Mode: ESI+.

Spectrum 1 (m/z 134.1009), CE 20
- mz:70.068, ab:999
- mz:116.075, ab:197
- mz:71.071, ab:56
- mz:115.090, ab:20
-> Ion formula probably C5H13N2O2+. What was isolated is the M+1 isotope of that ion. Elutes at 16.7 min.

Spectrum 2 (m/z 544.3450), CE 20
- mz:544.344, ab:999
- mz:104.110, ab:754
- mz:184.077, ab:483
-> Ion formula C28H51NO7P+; adduct and structure open. A better scan would help confirm this. Elutes at 7.5 min.

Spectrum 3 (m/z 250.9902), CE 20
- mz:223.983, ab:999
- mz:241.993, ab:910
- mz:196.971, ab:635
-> Reads as inorganic or metal-containing ion. Elutes at 31.7 min.

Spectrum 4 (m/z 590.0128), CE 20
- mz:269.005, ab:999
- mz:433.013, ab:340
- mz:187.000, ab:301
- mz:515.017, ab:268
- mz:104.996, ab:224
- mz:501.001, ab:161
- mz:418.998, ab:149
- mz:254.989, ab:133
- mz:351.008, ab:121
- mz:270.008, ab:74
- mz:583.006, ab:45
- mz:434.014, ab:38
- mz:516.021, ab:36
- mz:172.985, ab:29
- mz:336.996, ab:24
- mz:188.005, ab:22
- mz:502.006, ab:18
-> Reads as multiply charged ion. This ion alone may not settle the call. Elutes at 17.5 min.

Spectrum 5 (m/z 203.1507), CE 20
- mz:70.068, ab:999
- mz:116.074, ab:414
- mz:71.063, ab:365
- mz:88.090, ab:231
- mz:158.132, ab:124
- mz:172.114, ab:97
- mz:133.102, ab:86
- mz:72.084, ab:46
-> Ion formula probably C8H19N4O2+. A better scan would help confirm this. Some main peaks are unassigned, so the spectrum may be mixed. Elutes at 14.4 min.

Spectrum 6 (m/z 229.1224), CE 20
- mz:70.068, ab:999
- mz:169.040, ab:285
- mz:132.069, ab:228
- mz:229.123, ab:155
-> Ion formula C7H21N2O4S+; adduct and structure open. This ion alone may not settle the call. Some main peaks are unassigned, so the spectrum may be mixed. Elutes at 9.9 min.

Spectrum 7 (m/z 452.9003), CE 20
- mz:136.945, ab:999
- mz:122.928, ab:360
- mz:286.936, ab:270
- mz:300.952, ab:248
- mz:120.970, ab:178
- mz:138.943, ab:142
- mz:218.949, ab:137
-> Reads as inorganic or metal-containing ion. Elutes at 18.4 min.

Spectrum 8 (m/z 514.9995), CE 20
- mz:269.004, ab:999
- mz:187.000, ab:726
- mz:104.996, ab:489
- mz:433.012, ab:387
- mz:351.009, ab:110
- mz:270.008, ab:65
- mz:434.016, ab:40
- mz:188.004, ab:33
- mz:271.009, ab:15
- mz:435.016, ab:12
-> Likely salt cluster ion: C12H18O12Na7+. Elutes at 17.8 min.

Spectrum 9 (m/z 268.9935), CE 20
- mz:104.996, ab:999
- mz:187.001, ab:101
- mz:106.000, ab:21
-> Likely salt cluster ion: C6H9O6Na4+. Elutes at 18.1 min.

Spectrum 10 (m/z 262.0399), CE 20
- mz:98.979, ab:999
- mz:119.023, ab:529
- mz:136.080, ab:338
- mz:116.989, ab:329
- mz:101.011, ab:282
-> Tentatively tyrosine O-sulfate, NC(Cc1ccc(OS(=O)(=O)O)cc1)C(=O)O (C9H11NO6S, [M+H]+). A better scan would help confirm this. Elutes at 11.1 min.
Possible structures for C9H11NO6S [M+H]+ (probability): tyrosine O-sulfate, NC(Cc1ccc(OS(=O)(=O)O)cc1)C(=O)O: 0.56; none of these: 0.44

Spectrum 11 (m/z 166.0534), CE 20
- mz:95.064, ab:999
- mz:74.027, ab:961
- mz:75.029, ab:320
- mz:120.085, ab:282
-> Ion formula probably C5H12NO3S+. A better scan would help confirm this. Some main peaks are unassigned, so the spectrum may be mixed. Elutes at 9.7 min.

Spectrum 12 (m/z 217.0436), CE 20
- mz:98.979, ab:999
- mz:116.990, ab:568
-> Reads as inorganic or metal-containing ion. Elutes at 19.8 min.

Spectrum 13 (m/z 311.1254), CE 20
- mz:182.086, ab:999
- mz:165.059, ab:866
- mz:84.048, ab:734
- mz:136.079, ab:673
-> [M+H]+ of C14H18N2O6, probably Glutamyltyrosine, NC(CCC(=O)NC(Cc1ccc(O)cc1)C(=O)O)C(=O)O. Elutes at 10.2 min.
Possible structures for C14H18N2O6 [M+H]+ (probability): Glutamyltyrosine, NC(CCC(=O)NC(Cc1ccc(O)cc1)C(=O)O)C(=O)O: 0.86; none of these: 0.14

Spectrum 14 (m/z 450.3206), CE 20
- mz:414.306, ab:999
- mz:337.278, ab:541
- mz:415.312, ab:449
- mz:432.312, ab:340, assignment:C26H42NO4+ (loss of H2O)
-> Ion formula C26H44NO5+; adduct and structure open. Elutes at 7.3 min.

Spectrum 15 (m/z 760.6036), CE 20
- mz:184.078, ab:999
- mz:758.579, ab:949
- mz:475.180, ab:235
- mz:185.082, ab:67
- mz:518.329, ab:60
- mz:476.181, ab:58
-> Ion formula probably C43H85NO7P+. What was isolated is the M+2 isotope of that ion. Elutes at 7.0 min.

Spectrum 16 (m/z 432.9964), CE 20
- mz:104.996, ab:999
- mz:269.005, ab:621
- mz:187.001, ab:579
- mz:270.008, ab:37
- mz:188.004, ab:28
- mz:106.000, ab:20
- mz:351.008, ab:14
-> Likely salt cluster ion: C10H15O10Na6+. Elutes at 17.9 min.

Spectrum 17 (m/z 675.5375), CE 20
- mz:184.078, ab:999, assignment:C12H10NO+
- mz:673.439, ab:153
-> Likely formula C37H75N2O6P ([M+H]+, ion C37H76N2O6P+). A better scan would help confirm this. Elutes at 7.6 min.

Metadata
Species: Homo sapiens
Acquired on: Bruker Impact II QqTOF
Material: serum
Clinical group: decompensated NAFLD-related cirrhosis
Method: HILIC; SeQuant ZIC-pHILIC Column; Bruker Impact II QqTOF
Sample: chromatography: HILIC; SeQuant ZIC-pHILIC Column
Project: Cirrhosis-related metabolomics study
